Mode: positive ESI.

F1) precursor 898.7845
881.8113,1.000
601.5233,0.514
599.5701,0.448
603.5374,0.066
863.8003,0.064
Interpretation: Tentative composition C57H104NO6+. Some main peaks are unassigned, so the spectrum may be mixed. tR 1643 s.

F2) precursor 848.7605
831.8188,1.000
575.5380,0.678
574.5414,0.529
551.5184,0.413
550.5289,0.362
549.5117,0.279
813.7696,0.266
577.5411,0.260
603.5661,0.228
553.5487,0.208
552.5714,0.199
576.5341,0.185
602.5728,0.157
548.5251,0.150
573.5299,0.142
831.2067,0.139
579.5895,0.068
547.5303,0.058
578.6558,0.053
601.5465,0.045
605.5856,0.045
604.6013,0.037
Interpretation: Tentative composition C53H100NO6+. What was isolated is the M+2 isotope of that ion. tR 1645 s.

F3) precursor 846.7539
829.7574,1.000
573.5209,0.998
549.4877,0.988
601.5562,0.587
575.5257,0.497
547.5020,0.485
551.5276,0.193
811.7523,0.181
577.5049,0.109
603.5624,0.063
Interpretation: Tentative composition C53H100NO6+. tR 1643 s.

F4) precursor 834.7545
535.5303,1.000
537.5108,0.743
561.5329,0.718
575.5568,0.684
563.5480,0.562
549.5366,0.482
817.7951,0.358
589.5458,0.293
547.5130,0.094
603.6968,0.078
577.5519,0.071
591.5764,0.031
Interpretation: Tentative composition C52H100NO6+. tR 1649 s.

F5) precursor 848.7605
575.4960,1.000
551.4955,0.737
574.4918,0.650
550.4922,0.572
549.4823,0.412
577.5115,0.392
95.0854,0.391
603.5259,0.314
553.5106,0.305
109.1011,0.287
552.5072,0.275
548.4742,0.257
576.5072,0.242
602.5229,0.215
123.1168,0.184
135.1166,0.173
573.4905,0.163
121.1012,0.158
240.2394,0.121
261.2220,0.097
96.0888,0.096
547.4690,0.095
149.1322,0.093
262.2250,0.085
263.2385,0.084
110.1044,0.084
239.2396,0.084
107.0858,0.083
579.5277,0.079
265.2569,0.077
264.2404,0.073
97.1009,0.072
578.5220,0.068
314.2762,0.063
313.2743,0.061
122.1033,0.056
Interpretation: The ion is C53H100NO6+. What was isolated is the M+2 isotope of that ion. tR 1645 s.

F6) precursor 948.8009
603.5562,1.000 [C36H75O6+]
931.8279,0.378
649.5400,0.221 [C40H73O6+]
601.5986,0.135
627.5790,0.059
625.5602,0.049
311.2444,0.041
339.2859,0.034
Interpretation: Tentative composition C61H106NO6+. tR 1649 s.

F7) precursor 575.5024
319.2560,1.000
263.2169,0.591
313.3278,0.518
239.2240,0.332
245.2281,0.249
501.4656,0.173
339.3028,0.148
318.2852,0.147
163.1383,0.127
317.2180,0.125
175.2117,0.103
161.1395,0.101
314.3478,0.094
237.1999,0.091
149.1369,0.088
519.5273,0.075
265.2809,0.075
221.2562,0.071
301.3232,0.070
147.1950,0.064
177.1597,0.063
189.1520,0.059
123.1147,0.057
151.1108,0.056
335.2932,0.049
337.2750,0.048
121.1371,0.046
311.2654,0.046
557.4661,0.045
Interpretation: The ion is C37H67O4+. A better scan would help confirm this. tR 1648 s.

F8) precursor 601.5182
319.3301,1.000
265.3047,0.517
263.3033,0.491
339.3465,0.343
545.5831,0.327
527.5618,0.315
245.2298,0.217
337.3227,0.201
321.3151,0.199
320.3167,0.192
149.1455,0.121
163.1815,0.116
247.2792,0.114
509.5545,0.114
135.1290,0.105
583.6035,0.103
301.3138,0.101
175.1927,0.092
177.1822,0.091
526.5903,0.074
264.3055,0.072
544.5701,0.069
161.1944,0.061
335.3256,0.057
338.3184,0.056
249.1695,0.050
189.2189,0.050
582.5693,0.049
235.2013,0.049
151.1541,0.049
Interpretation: Tentative composition C39H69O4+. tR 1639 s.

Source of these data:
MS platform: LTQ Velos ETD
Method: LC-MS/MS lipidomics positive mode
Run type: pooled QC
Title: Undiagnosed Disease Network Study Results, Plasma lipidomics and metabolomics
